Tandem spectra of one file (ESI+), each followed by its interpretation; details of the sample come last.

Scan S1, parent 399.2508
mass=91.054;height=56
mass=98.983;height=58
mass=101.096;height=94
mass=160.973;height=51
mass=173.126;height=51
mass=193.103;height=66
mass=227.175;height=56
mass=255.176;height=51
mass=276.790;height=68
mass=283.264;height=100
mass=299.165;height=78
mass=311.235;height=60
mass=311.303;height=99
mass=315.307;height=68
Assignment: Ion formula C18H40O7P+; adduct and structure open. A better scan would help confirm this. Some main peaks are unassigned, so the spectrum may be mixed. tR 12.0 min. CE 15.

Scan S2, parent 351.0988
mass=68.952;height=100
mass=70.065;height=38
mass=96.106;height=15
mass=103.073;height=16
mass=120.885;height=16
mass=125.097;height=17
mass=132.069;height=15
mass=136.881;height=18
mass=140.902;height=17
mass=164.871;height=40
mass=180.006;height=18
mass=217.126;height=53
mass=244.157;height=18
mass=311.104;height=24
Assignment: No confident formula. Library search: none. tR 12.0 min. CE 15.

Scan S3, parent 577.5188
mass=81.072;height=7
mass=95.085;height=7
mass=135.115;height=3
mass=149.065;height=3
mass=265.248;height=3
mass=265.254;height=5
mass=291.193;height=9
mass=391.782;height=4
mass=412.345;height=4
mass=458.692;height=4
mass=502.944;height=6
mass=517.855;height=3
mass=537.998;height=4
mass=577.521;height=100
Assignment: Tentative composition C37H69O4+. tR 12.0 min. CE 15.

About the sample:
Instrument: Waters SYNAPT G2-S
